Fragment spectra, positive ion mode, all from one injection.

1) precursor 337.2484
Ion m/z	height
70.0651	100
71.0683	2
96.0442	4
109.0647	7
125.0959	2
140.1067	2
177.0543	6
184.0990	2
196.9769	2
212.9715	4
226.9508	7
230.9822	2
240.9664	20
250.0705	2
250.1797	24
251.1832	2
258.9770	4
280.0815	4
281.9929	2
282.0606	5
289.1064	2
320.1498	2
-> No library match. Ranked ion formulas (unconfirmed): C19H33N2O3+, score 0.14. By mass alone: 109.0647 C7H9O+, 70.0651 C4H8N+. Often a marker: 70.0651 (proline immonium); isomers are possible. RT 238 s.

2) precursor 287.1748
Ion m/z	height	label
69.0698	13	C5H9+
70.0651	36	C4H8N+
71.0490	33	C4H7O+
81.0697	32	C6H9+
86.0598	90	C4H8NO+
88.0391	16	C3H6NO2+ loss of C14H17N
88.0755	15	C4H10NO+ loss of C13H13NO
95.0853	25	C7H11+ loss of C10H12N2O2
106.0860	41	C4H12NO2+ loss of C13H11N
109.1010	14	C8H13+ loss of C9H10N2O2
137.1322	14	C10H17+ loss of C7H6N2O2
144.0805	21	C10H10N+ loss of C7H13NO2
156.0804	15	C11H10N+ loss of C6H13NO2
158.0961	27	C11H12N+ loss of C6H11NO2
184.1117	14	C13H14N+ loss of C4H9NO2
196.1117	39	C14H14N+ loss of C3H9NO2
200.0703	18	C12H10NO2+ loss of C5H13N
200.1429	100	C14H18N+ loss of C3H5NO2
252.1953	15
256.1326	78	C16H18NO2+ loss of CH5N
270.2058	33
287.1738	21	C17H23N2O2+ (precursor)
-> Tentative composition C17H23N2O2+. (p = 0.59). RT 242 s.
Structure candidates for C17H22N2O2 [M+H]+, most likely first: CNC(Cc1c[nH]c2cccc(CC=C(C)C)c12)C(=O)O (0.38); COC(=O)C1Cc2c([nH]c3ccccc23)C(CC(C)C)N1 (0.04); not listed (0.58)

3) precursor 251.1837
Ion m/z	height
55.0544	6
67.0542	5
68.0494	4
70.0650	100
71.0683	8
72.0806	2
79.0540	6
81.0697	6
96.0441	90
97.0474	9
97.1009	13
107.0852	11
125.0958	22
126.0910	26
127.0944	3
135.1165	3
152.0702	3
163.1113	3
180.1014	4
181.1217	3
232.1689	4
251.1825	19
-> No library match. Formula: undetermined. By mass alone: 126.0910 C7H12NO+, 107.0852 C8H11+, 97.1009 C7H13+, 81.0697 C6H9+, 79.0540 C6H7+, 70.0650 C4H8N+, 55.0544 C4H7+. Often a marker: 70.0650 (proline immonium); isomers are possible. RT 237 s.

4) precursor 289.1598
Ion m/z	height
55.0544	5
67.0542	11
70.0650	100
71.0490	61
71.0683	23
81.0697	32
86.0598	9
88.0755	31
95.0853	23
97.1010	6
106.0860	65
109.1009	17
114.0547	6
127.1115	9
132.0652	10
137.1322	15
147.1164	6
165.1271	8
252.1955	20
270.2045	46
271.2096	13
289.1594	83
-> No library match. Formula: undetermined. By mass alone: 165.1271 C11H17O+, 147.1164 C11H15+, 137.1322 C10H17+, 127.1115 C8H15O+, 114.0547 C5H8NO2+, 106.0860 C4H12NO2+, 97.1010 C7H13+, 95.0853 C7H11+, 88.0755 C4H10NO+, 86.0598 C4H8NO+, 81.0697 C6H9+, 71.0490 C4H7O+, 70.0650 C4H8N+, 67.0542 C5H7+, 55.0544 C4H7+. Often a marker: 70.0650 (proline immonium); isomers are possible. RT 247 s.

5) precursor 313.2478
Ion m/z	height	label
58.0653	2
68.0495	2
70.0651	37	C4H8N+
71.0683	1
81.0697	1
86.0599	2
96.0442	29	C5H6NO+
97.1010	3
107.0852	2
125.0959	7	C8H13O+ loss of C9H20N2O2
152.0703	2
167.0696	2
180.1016	3
181.1214	2
190.1222	2
218.1172	4
232.1690	4	C15H22NO+ loss of C2H11NO2
236.1277	1
250.1797	100	C15H24NO2+ loss of C2H9NO
251.1830	8
268.1539	4
268.1902	5	C15H26NO3+ loss of C2H7N
-> Likely formula C17H29NO3 ([M+NH4]+, ion C17H33N2O3+). (p = 0.76). RT 238 s.

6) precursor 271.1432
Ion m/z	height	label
67.0542	2	C5H7+
70.0651	17	C4H8N+
71.0491	6	C4H7O+
71.0684	3
81.0697	11	C6H9+ loss of C10H10N2O2
88.0755	6	C4H10NO+ loss of C12H9NO
95.0853	9	C7H11+ loss of C9H8N2O2
96.0442	3	C5H6NO+ loss of C11H13NO
106.0860	12	C4H12NO2+ loss of C12H7N
107.0849	4	C8H11+ loss of C8H8N2O2
109.1009	4	C8H13+ loss of C8H6N2O2
126.0911	3	C7H12NO+ loss of C9H7NO
137.1323	4
147.1165	4	C11H15+ loss of C5H4N2O2
214.0730	26	C12H10N2O2+•
215.0801	5	C12H11N2O2+ loss of C4H8
234.1852	4
243.0762	2
252.1209	7
252.1939	8
253.1992	2
271.1435	100	C16H19N2O2+ (precursor)
-> Tentative composition C16H19N2O2+. A better scan would help confirm this. (p = 0.79). RT 242 s.
Structure candidates for C16H18N2O2 [M+H]+, most likely first: Quinolactacin A, CCC(C)C1N=C(O)c2c1n(C)c1ccccc1c2=O (0.25); Cn1c(=O)c(C2=NCCCCC2)c(O)c2ccccc21 (in silico) (0.06); not listed (0.69)

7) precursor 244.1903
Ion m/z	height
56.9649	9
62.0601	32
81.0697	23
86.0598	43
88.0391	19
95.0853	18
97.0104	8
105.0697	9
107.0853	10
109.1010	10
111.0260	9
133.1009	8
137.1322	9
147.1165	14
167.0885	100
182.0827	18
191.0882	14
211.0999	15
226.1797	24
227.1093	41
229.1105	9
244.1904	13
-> Likely formula C13H25NO3 ([M+H]+, ion C13H26NO3+). RT 251 s.

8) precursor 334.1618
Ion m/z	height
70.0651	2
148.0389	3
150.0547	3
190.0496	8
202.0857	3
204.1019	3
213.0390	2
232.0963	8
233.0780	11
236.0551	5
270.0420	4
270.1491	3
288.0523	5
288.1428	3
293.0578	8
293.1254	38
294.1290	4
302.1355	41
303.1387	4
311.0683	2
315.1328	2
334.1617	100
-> Tentative composition C16H25NNaO5+. This ion alone may not settle the call. RT 232 s.

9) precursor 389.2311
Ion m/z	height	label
95.0854	10	C7H11+
103.0388	15	C4H7O3+
107.0853	13	C8H11+
119.0853	19	C9H11+
121.1009	11	C9H13+
131.0853	13	C10H11+
133.1009	23	C10H13+
143.0853	12	C11H11+
145.1009	29	C11H13+
147.1165	13	C11H15+
155.0852	19	C12H11+
157.1008	11	C12H13+
173.0957	23	C12H13O+
179.1062	12	C11H15O2+
193.1212	11	C12H17O2+ loss of C11H16O3
293.1890	18	C21H25O+ loss of C2H8O4
307.2050	10	C22H27O+ loss of CH6O4
325.2155	17	C22H29O2+ loss of CH2O2 + H2O
335.1996	24	C23H27O2+ loss of 3 H2O
353.2104	29	C23H29O3+ loss of 2 H2O
371.2209	15	C23H31O4+ loss of H2O
389.2306	100	C23H33O5+ (precursor)
-> Likely formula C23H32O5 ([M+H]+, ion C23H33O5+). (p = 0.76). RT 248 s.

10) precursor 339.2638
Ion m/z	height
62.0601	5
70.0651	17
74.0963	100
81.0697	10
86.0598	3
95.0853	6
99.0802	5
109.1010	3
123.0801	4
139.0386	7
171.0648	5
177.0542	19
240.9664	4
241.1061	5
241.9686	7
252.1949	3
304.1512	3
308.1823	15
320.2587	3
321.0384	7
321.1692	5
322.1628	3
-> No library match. Ranked ion formulas (unconfirmed): C19H35N2O3+, score 0.10. By mass alone: 139.0386 C7H7O3+, 99.0802 C6H11O+, 95.0853 C7H11+, 81.0697 C6H9+, 74.0963 C4H12N+, 70.0651 C4H8N+. Often a marker: 70.0651 (proline immonium); isomers are possible. RT 249 s.

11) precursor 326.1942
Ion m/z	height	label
69.0698	2	C5H9+
70.0651	41	C4H8N+
81.0697	4	C6H9+
86.0598	8	C4H8NO+
93.0698	2	C7H9+
95.0853	8	C7H11+
96.0442	13	C5H6NO+
109.0646	2	C7H9O+
123.0801	5	C8H11O+
163.1227	8
179.1062	3	C11H15O2+ loss of C4H14NNaO3
180.1012	7
182.1171	2	C10H16NO2+ loss of C5H13NaO3
244.1324	4
248.1638	12	C15H22NO2+ loss of H7NaO3
266.1743	4	C15H24NO3+ loss of H5NaO2
280.1562	2
289.1791	2
294.0834	2
308.1824	47	C15H27NNaO4+ loss of H2O
309.1849	4
326.1929	100	C15H29NNaO5+ (precursor)
-> Likely formula C15H29NO5 ([M+Na]+, ion C15H29NNaO5+). This ion alone may not settle the call. (p = 0.76). RT 236 s.

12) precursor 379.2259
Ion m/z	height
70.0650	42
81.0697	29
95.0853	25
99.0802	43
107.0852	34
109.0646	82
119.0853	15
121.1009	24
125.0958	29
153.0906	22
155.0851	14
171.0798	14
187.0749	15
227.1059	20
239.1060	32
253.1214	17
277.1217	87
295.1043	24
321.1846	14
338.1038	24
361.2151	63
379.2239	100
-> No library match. Formula: undetermined. Neutral losses: H2O to 361.2151. By mass alone: 155.0851 C12H11+, 125.0958 C8H13O+, 121.1009 C9H13+, 119.0853 C9H11+, 109.0646 C7H9O+, 107.0852 C8H11+, 99.0802 C6H11O+, 95.0853 C7H11+, 81.0697 C6H9+, 70.0650 C4H8N+. Often a marker: 70.0650 (proline immonium); isomers are possible. RT 241 s.

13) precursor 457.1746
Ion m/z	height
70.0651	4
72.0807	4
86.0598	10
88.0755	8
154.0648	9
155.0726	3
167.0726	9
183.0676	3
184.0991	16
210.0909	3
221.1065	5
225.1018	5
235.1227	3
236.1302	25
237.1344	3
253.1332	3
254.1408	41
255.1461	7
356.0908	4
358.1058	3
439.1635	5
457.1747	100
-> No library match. Ranked ion formulas (unconfirmed): C27H25N2O5+, score 0.90. The first would be C27H24N2O5 as [M+H]+. Under C27H25N2O5+: fragment formulas: 439.1635 C27H23N2O4+, 358.1058 C22H16NO4+, 356.0908 C22H14NO4+, 253.1332 C16H17N2O+, 235.1227 C16H15N2+, 225.1018 C14H13N2O+, 221.1065 C15H13N2+, 210.0909 C14H12NO+, 154.0648 C11H8N+, 88.0755 C4H10NO+, 86.0598 C4H8NO+, 72.0807 C4H10N+, 70.0651 C4H8N+. Neutral losses: H2O to 439.1635. RT 252 s.

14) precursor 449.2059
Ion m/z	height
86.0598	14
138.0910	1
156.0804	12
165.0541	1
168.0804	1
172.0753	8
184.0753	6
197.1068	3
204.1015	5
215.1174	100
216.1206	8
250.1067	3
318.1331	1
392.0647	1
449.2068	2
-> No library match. Ranked ion formulas (unconfirmed): C26H29N2O5+, score 0.79. The first would be C26H28N2O5 as [M+H]+. Under C26H29N2O5+: fragment formulas: 215.1174 C13H15N2O+, 204.1015 C12H14NO2+, 184.0753 C12H10NO+, 172.0753 C11H10NO+, 156.0804 C11H10N+, 86.0598 C4H8NO+. RT 244 s.

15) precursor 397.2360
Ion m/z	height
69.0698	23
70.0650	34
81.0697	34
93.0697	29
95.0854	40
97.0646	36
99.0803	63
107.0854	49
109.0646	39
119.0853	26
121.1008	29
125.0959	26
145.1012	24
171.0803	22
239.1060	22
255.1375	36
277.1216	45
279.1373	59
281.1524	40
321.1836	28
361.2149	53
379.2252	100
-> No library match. Formula: undetermined. Neutral losses: H2O to 379.2252, 2 H2O to 361.2149. By mass alone: 145.1012 C11H13+, 125.0959 C8H13O+, 121.1008 C9H13+, 119.0853 C9H11+, 109.0646 C7H9O+, 107.0854 C8H11+, 99.0803 C6H11O+, 97.0646 C6H9O+, 95.0854 C7H11+, 93.0697 C7H9+, 81.0697 C6H9+, 70.0650 C4H8N+, 69.0698 C5H9+. Often a marker: 70.0650 (proline immonium); isomers are possible. RT 237 s.

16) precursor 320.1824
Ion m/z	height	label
70.0650	5	C4H8N+
81.0697	1
95.0489	1
95.0851	1
96.0441	1
109.0646	2
178.0493	2
204.0650	4
215.1272	1
218.0810	1
218.1175	1
219.0997	1
222.1096	31	C10H17NNaO3+ loss of C6H10O
223.1131	2
234.1851	1
247.1173	1
252.1948	2
286.1067	3
302.1719	49	C16H25NNaO3+ loss of H2O
303.1759	5
304.1171	14
320.1824	100	C16H27NNaO4+ (precursor)
-> Likely formula C16H27NO4 ([M+Na]+, ion C16H27NNaO4+). (p = 0.85). RT 236 s.

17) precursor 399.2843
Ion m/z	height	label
69.0698	5	C5H9+
81.0697	5	C6H9+
86.0598	100	C4H8NO+
93.0697	4	C7H9+
95.0854	6	C7H11+
97.0646	6	C6H9O+
99.0802	45	C6H11O+
109.1010	5	C8H13+
137.0595	6	C8H9O2+
145.1009	5	C11H13+
147.1165	4	C11H15+
154.1223	75	C9H16NO+
155.1258	5
195.1166	5	C15H15+
197.1286	4	C10H17N2O2+
200.1277	26	C10H18NO3+ loss of C11H21NO2
223.1113	8
268.1904	6	C15H26NO3+ loss of C6H13NO2
283.1686	8
353.2794	16	C20H37N2O3+ loss of CH2O2
363.2310	9
381.2413	10
-> Likely formula C21H38N2O5 ([M+H]+, ion C21H39N2O5+). (p = 0.85). RT 253 s.

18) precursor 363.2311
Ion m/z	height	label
79.0541	12	C6H7+
81.0697	46	C6H9+
93.0696	13	C7H9+
95.0854	8	C7H11+
105.0697	10	C8H9+
107.0853	25	C8H11+
109.0646	15	C7H9O+
119.0853	11	C9H11+
121.1009	10	C9H13+
133.1009	12	C10H13+
145.1008	9	C11H13+
163.0723	29
177.0878	23
183.1165	8	C14H15+ loss of C11H16O2
207.0986	24
269.1335	10
283.1693	23	C19H23O2+ loss of C6H8
307.1685	8	C21H23O2+ loss of C4H8
318.1003	9
336.1108	16
345.2201	21	C25H29O+ loss of H2O
363.2305	100	C25H31O2+ (precursor)
-> Tentative composition C25H31O2+. (p = 0.59). RT 232 s.

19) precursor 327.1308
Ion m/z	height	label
70.0650	11	C4H8N+
81.0698	5	C6H9+
86.0598	8	C4H8NO+
93.0697	4	C7H9+
95.0853	15	C7H11+
107.0852	5	C8H11+
109.0646	8	C7H9O+
123.0804	7	C8H11O+
131.0853	5	C10H11+ loss of C6H9N2NaO4
133.1009	5	C10H13+ loss of C6H7N2NaO4
142.0857	6	C7H12NO2+ loss of C9H8NNaO2
149.0959	7	C10H13O+ loss of C6H7N2NaO3
196.0366	100	C10H7NNaO2+ loss of C6H13NO2
197.0397	6
224.0313	78	C11H7NNaO3+ loss of C5H13NO
273.1838	6
290.1715	8
291.1971	9
308.1822	29
309.1203	66	C16H18N2NaO3+ loss of H2O
309.1845	8
327.1311	19	C16H20N2NaO4+ (precursor)
-> Tentative composition C16H20N2NaO4+. This ion alone may not settle the call. (p = 0.68). RT 248 s.

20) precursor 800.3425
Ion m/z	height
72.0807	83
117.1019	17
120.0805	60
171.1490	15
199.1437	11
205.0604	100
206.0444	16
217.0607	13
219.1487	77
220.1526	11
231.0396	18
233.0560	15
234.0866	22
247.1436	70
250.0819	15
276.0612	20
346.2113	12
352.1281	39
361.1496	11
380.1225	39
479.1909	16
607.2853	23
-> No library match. Formula: undetermined. By mass alone: 171.1490 C9H19N2O+, 120.0805 C8H10N+, 117.1019 C5H13N2O+, 72.0807 C4H10N+. Often a marker: 120.0805 (phenylalanine immonium); isomers are possible. RT 247 s.

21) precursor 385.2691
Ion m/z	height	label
70.0649	3
81.0697	5	C6H9+
85.0282	4
86.0598	100	C4H8NO+
95.0489	4
95.0853	4
109.0645	18	C7H9O+
109.1009	4
140.1066	69	C8H14NO+
141.1101	4
183.1124	4
186.1121	29	C9H16NO3+ loss of C11H21NO2
201.0904	4
233.0797	4
243.0644	5
259.0959	4
268.1899	7	C15H26NO3+ loss of C5H11NO2
283.0961	3
285.1111	3
339.2631	16	C19H35N2O3+ loss of CH2O2
367.1519	4
385.2700	11	C20H37N2O5+ (precursor)
-> Tentative composition C20H37N2O5+. (p = 0.61). RT 241 s.

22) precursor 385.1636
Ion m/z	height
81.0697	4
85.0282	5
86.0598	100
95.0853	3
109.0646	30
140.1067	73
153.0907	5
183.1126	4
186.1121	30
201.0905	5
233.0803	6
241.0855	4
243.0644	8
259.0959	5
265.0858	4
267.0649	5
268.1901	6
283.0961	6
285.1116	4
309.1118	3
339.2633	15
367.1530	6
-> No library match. Formula: undetermined. By mass alone: 140.1067 C8H14NO+, 109.0646 C7H9O+, 86.0598 C4H8NO+. RT 240 s.

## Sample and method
Species named by the depositors: Alternaria
MS platform: Q Exactive
Material: fungal culture extract
Method: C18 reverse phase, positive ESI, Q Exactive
Extract: ethyl acetate
Time: 3 weeks
Study: Chemical and Genetic Fungal Diversity
